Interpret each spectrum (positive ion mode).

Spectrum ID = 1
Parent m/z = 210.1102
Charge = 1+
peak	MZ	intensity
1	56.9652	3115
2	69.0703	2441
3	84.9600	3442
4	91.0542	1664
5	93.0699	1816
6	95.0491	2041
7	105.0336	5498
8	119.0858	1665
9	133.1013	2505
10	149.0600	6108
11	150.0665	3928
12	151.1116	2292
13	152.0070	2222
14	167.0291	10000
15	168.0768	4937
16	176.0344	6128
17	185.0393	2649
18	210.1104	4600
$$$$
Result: Ion formula C9H17NNaO3+; adduct and structure open. This ion alone may not settle the call. Much of the strong signal is not assigned to this ion. Retention time: 1.9 min.

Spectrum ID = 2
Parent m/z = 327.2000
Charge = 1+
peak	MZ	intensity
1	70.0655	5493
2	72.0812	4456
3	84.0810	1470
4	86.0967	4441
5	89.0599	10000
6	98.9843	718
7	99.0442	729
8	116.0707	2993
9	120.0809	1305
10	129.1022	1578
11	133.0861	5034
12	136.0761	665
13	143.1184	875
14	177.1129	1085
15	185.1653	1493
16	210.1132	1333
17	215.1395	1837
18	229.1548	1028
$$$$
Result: Low-mass fragments fit 116.0707 C5H10NO2+, 89.0599 C4H9O2+, 86.0967 C5H12N+, 72.0812 C4H10N+, 70.0655 C4H8N+. Possible markers: 89.0599 (polyethylene glycol unit), 86.0967 (leucine or isoleucine immonium), 70.0655 (proline immonium). No formula scored well. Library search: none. Retention time: 1.9 min.

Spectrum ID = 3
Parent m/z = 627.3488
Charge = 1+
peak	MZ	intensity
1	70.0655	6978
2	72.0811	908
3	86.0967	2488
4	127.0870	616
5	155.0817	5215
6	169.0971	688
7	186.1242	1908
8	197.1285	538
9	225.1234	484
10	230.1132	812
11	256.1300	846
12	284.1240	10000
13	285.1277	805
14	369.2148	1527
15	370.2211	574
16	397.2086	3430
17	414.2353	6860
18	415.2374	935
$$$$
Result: Low-mass fragments fit 127.0870 C6H11N2O+, 86.0967 C5H12N+, 72.0811 C4H10N+, 70.0655 C4H8N+. Possible markers: 86.0967 (leucine or isoleucine immonium), 70.0655 (proline immonium). No formula scored well. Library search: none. Retention time: 1.9 min.

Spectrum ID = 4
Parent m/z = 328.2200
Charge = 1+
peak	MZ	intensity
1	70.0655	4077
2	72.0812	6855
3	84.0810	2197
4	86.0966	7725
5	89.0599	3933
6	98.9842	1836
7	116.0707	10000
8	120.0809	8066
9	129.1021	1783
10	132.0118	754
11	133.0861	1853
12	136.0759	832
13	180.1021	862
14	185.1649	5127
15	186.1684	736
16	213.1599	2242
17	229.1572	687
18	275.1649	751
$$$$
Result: Low-mass fragments fit 120.0809 C8H10N+, 116.0707 C5H10NO2+, 86.0966 C5H12N+, 72.0812 C4H10N+, 70.0655 C4H8N+. Possible markers: 120.0809 (phenylalanine immonium), 86.0966 (leucine or isoleucine immonium), 70.0655 (proline immonium). No formula scored well. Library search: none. Retention time: 1.8 min.

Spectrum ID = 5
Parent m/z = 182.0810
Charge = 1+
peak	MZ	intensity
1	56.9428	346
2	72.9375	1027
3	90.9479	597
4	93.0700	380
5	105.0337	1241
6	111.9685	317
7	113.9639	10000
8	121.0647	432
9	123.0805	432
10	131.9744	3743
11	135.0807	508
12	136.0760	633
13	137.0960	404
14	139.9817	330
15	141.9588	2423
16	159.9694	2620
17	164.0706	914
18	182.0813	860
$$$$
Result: Fragments: 164.0706 C9H10NO2+, 105.0337 C7H5O+. Best ion formula, uncertain: C9H12NO3+. Much of the strong signal is not assigned to this ion. Retention time: 1.9 min.

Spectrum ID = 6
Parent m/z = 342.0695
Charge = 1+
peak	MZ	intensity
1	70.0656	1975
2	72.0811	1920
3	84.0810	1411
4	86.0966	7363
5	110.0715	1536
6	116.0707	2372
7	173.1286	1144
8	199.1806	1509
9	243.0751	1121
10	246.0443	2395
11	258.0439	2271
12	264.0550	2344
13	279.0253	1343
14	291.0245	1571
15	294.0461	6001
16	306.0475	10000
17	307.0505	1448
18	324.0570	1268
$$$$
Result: Precursor loses 2 H2O to 306.0475. Low-mass fragments fit 116.0707 C5H10NO2+, 86.0966 C5H12N+, 84.0810 C5H10N+, 72.0811 C4H10N+, 70.0656 C4H8N+. Possible markers: 86.0966 (leucine or isoleucine immonium), 70.0656 (proline immonium). No formula scored well. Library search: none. Retention time: 1.9 min.

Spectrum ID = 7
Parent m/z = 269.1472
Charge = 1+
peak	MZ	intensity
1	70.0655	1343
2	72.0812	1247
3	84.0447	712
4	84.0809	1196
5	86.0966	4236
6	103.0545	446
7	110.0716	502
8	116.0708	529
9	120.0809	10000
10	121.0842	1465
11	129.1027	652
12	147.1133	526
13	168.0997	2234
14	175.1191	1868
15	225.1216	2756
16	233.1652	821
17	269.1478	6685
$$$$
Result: Likely formula C11H22N2O4 ([M+Na]+, ion C11H22N2NaO4+). Likely class: Carboxylic acids and derivatives. This ion alone may not settle the call. Estimated probability 0.83. Retention time: 1.9 min.

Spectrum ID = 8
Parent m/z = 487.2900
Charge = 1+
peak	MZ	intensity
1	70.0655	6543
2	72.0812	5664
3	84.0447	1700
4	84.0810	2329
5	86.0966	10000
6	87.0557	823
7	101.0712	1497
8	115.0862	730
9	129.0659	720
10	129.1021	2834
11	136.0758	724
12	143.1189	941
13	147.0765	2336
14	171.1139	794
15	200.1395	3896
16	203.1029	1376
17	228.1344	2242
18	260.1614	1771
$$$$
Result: Low-mass fragments fit 147.0765 C5H11N2O3+, 86.0966 C5H12N+, 84.0810 C5H10N+, 72.0812 C4H10N+, 70.0655 C4H8N+. Possible markers: 86.0966 (leucine or isoleucine immonium), 84.0810 (lysine or pipecolate immonium), 70.0655 (proline immonium). No formula scored well. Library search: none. Retention time: 1.9 min.

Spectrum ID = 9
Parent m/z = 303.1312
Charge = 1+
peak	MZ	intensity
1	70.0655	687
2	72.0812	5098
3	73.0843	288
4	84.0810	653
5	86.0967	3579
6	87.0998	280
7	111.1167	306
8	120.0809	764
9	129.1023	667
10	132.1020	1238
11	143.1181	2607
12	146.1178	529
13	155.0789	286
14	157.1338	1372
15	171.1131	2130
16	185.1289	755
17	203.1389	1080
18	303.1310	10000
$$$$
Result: Low-mass fragments fit 120.0809 C8H10N+, 86.0967 C5H12N+, 84.0810 C5H10N+, 72.0812 C4H10N+, 70.0655 C4H8N+. Possible markers: 86.0967 (leucine or isoleucine immonium). No formula scored well. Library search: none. Retention time: 1.9 min.

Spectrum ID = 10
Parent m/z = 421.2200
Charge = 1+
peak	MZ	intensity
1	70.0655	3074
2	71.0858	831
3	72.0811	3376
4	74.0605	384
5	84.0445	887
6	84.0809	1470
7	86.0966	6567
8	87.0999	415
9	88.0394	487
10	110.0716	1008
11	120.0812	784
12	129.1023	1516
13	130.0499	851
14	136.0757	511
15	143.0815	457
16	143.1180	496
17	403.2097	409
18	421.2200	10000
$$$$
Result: Low-mass fragments fit 86.0966 C5H12N+, 84.0809 C5H10N+, 84.0445 C4H6NO+, 72.0811 C4H10N+, 70.0655 C4H8N+. Possible markers: 86.0966 (leucine or isoleucine immonium), 84.0809 (lysine or pipecolate immonium), 70.0655 (proline immonium). Ranked ion formulas (unconfirmed): C19H29N6O5+ (97% of fragment height). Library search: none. Retention time: 1.9 min.

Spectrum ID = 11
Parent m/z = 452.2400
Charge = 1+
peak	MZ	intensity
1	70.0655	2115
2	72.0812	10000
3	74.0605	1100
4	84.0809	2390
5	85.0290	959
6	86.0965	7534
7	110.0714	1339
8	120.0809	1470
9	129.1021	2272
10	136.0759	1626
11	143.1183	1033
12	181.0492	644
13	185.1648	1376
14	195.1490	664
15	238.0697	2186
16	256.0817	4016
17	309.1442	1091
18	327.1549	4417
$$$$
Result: Low-mass fragments fit 120.0809 C8H10N+, 86.0965 C5H12N+, 84.0809 C5H10N+, 72.0812 C4H10N+, 70.0655 C4H8N+. Possible markers: 86.0965 (leucine or isoleucine immonium), 84.0809 (lysine or pipecolate immonium), 70.0655 (proline immonium). Ranked ion formulas (unconfirmed): C22H34N3O7+ (95% of fragment height). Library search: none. Retention time: 1.9 min.

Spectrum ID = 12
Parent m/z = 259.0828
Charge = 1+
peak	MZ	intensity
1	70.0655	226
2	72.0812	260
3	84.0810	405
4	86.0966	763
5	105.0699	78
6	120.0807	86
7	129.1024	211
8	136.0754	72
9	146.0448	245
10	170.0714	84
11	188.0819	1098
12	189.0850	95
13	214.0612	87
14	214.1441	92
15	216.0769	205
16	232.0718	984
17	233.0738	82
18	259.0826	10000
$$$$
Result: Precursor loses HCN to 232.0718, HNCO to 216.0769. Main product ions: 232.0718 C11H10N3O3+, 216.0769 C11H10N3O2+, 188.0819 C10H10N3O+. Likely formula C12H10N4O3 ([M+H]+, ion C12H11N4O3+). Likely class: Pteridines and derivatives. Estimated probability 0.82. Retention time: 1.9 min.
Candidates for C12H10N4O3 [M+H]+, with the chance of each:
- 11-hydroxylumichrome, Cc1cc2nc3[nH]c(=O)[nH]c(=O)c3nc2cc1CO: 0.17
- 8-methoxy-7-methyl-1H-benzo[g]pteridine-2,4-dione, COc1cc2nc3[nH]c(=O)[nH]c(=O)c3nc2cc1C: 0.04
- 8-(hydroxymethyl)-7-methyl-1H-benzo[g]pteridine-2,4-dione, Cc1cc2nc3c(=O)[nH]c(=O)nc-3[nH]c2cc1CO (in silico): 0.03
- not listed: 0.76

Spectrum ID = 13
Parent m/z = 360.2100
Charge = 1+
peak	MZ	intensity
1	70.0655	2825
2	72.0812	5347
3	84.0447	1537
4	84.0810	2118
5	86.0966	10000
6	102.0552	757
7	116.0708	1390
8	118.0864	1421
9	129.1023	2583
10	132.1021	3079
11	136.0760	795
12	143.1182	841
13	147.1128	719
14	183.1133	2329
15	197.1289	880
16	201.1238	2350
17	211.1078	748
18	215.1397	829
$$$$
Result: Fragment formulas: 132.1021 C6H14NO2+, 86.0966 C5H12N+, 72.0812 C4H10N+. Tentatively Glu-Val-Leu, CC(C)CC(NC(=O)C(NC(=O)C(N)CCC(=O)O)C(C)C)C(=O)O or a related isomer (C16H29N3O6, [M+H]+). Estimated probability 0.52. Retention time: 1.8 min.
Candidates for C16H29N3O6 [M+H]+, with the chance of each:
- Glu-Val-Leu, CC(C)CC(NC(=O)C(NC(=O)C(N)CCC(=O)O)C(C)C)C(=O)O: 0.35
- Glu-Val-Ile, CCC(C)C(NC(=O)C(NC(=O)C(N)CCC(=O)O)C(C)C)C(=O)O: 0.05
- not listed: 0.60

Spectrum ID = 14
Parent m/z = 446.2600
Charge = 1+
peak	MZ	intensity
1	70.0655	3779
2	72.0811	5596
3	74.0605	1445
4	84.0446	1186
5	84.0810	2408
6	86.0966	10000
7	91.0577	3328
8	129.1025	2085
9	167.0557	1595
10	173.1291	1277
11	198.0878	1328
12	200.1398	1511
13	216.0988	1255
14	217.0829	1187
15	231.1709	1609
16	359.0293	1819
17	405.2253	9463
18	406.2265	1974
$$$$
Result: Best ion formula, uncertain: C19H36N5O7+. This scan alone may not settle the call. Estimated probability 0.80. Retention time: 1.9 min.

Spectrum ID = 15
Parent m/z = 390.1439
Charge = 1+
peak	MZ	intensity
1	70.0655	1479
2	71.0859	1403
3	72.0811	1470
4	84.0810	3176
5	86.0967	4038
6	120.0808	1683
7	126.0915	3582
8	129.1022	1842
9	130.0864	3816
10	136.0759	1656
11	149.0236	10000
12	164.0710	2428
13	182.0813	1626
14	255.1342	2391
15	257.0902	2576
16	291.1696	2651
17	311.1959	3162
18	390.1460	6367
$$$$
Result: Low-mass fragments fit 120.0808 C8H10N+, 86.0967 C5H12N+, 84.0810 C5H10N+, 72.0811 C4H10N+, 70.0655 C4H8N+. Possible markers: 120.0808 (phenylalanine immonium), 86.0967 (leucine or isoleucine immonium), 84.0810 (lysine or pipecolate immonium). No formula scored well. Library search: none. Retention time: 1.8 min.

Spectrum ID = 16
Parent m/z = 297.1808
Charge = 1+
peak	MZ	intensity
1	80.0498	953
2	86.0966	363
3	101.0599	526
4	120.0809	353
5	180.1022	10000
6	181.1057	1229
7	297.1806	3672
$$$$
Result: Best ion formula, uncertain: C15H25N2O4+. This scan alone may not settle the call. Estimated probability 0.58. Retention time: 1.9 min.

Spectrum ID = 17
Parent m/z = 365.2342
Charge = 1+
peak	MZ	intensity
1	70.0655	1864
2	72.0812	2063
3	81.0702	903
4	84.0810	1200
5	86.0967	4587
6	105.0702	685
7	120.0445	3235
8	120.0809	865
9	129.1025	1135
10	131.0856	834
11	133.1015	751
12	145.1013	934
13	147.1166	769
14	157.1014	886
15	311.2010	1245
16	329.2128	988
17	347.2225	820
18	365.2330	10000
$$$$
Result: Precursor loses H2O to 347.2225. Ranked ion formulas (unconfirmed): C22H29N4O+ (95% of fragment height). Top candidate: [M+H]+ of C22H28N4O. Assuming C22H29N4O+: main product ions: 120.0445 C7H6NO+, 86.0967 C5H12N+. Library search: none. Retention time: 1.9 min.

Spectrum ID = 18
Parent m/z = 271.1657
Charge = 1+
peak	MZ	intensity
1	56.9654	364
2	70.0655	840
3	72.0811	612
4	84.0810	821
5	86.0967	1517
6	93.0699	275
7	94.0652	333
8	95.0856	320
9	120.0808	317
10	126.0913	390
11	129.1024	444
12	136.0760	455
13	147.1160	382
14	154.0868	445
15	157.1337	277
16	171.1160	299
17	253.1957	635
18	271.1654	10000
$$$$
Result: Low-mass fragments fit 136.0760 C8H10NO+, 86.0967 C5H12N+, 84.0810 C5H10N+, 72.0811 C4H10N+, 70.0655 C4H8N+. Possible markers: 136.0760 (tyrosine immonium), 86.0967 (leucine or isoleucine immonium), 84.0810 (lysine or pipecolate immonium). Ranked ion formulas (unconfirmed): C13H23N2O4+ (78% of fragment height). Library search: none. Retention time: 1.8 min.

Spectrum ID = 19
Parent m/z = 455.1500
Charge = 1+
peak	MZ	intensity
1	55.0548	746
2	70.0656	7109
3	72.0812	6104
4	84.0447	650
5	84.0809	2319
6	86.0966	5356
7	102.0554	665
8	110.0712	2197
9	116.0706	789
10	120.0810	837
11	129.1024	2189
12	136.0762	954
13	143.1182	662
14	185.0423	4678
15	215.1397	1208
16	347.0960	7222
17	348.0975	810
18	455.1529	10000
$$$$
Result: Low-mass fragments fit 136.0762 C8H10NO+, 86.0966 C5H12N+, 84.0809 C5H10N+, 72.0812 C4H10N+, 70.0656 C4H8N+. Possible markers: 86.0966 (leucine or isoleucine immonium), 84.0809 (lysine or pipecolate immonium), 70.0656 (proline immonium). No formula scored well. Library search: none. Retention time: 1.9 min.

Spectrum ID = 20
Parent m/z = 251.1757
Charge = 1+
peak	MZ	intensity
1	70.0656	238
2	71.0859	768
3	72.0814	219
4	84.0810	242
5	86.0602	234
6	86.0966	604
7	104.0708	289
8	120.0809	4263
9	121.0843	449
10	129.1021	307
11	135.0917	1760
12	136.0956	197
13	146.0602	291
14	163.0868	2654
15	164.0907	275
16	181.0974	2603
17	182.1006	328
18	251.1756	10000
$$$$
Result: Fragments: 181.0974 C9H13N2O2+, 163.0868 C9H11N2O+, 120.0809 C8H10N+. Likely formula C14H22N2O2 ([M+H]+, ion C14H23N2O2+). Likely class: Benzene and substituted derivatives. Estimated probability 0.87. Retention time: 1.8 min.

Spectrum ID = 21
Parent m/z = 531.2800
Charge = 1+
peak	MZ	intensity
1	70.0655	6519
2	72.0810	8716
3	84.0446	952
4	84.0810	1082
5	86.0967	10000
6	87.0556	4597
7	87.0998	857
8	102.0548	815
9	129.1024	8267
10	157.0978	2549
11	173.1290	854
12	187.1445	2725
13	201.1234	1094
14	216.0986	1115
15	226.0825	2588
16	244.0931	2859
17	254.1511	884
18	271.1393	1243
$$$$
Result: Low-mass fragments fit 87.0556 C3H7N2O+, 86.0967 C5H12N+, 84.0810 C5H10N+, 72.0810 C4H10N+, 70.0655 C4H8N+. Possible markers: 86.0967 (leucine or isoleucine immonium), 70.0655 (proline immonium). No formula scored well. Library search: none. Retention time: 1.9 min.

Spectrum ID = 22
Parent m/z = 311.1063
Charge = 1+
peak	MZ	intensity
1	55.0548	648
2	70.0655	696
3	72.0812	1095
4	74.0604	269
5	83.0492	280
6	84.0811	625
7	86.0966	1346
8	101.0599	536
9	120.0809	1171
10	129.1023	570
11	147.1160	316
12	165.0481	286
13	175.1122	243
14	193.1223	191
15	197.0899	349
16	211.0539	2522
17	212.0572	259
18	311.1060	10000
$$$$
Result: Precursor loses C6H10O4 to 165.0481. Low-mass fragments fit 120.0809 C8H10N+, 86.0966 C5H12N+, 72.0812 C4H10N+, 70.0655 C4H8N+, 55.0548 C4H7+. Possible markers: 120.0809 (phenylalanine immonium), 86.0966 (leucine or isoleucine immonium), 70.0655 (proline immonium). Ranked ion formulas (unconfirmed): C14H19N2O4S+ (96% of fragment height). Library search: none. Retention time: 1.8 min.

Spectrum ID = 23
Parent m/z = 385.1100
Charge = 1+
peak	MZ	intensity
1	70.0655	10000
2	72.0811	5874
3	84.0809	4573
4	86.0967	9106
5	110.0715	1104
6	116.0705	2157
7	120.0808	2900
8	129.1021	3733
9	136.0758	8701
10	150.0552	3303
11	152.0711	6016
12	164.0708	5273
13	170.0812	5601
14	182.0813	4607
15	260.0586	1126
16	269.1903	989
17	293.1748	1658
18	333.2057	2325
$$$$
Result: Low-mass fragments fit 152.0711 C8H10NO2+, 86.0967 C5H12N+, 84.0809 C5H10N+, 72.0811 C4H10N+, 70.0655 C4H8N+. Possible markers: 86.0967 (leucine or isoleucine immonium), 84.0809 (lysine or pipecolate immonium), 70.0655 (proline immonium). Ranked ion formulas (unconfirmed): C12H21N2O12+ (82% of fragment height). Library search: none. Retention time: 1.9 min.

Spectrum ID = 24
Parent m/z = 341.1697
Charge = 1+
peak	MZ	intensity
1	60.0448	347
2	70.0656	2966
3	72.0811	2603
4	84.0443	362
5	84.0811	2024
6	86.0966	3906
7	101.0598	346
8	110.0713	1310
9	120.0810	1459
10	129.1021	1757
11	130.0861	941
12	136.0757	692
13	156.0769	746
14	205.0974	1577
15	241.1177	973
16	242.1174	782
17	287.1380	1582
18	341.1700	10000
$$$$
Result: Precursor loses 3 H2O to 287.1380. Fragments: 86.0966 C5H12N+, 72.0811 C4H10N+, 70.0656 C4H8N+. Likely formula C16H24N2O6 ([M+H]+, ion C16H25N2O6+). Estimated probability 0.76. Retention time: 1.8 min.

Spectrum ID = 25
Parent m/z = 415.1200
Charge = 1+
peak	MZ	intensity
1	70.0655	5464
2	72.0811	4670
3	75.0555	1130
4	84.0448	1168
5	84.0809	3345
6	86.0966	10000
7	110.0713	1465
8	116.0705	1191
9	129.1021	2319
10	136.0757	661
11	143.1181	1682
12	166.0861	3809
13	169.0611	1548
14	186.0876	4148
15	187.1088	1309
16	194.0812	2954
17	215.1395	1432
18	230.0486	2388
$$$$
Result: Low-mass fragments fit 116.0705 C5H10NO2+, 86.0966 C5H12N+, 84.0809 C5H10N+, 72.0811 C4H10N+, 70.0655 C4H8N+. Possible markers: 86.0966 (leucine or isoleucine immonium), 84.0809 (lysine or pipecolate immonium), 70.0655 (proline immonium). Ranked ion formulas (unconfirmed): C14H19N6O9+ (97% of fragment height). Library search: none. Retention time: 1.8 min.

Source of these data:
Organism or sample type: Rattus norvegicus
Mass spectrometer: Q Exactive
Material: feces
Dataset: ONR RatStudy
Repository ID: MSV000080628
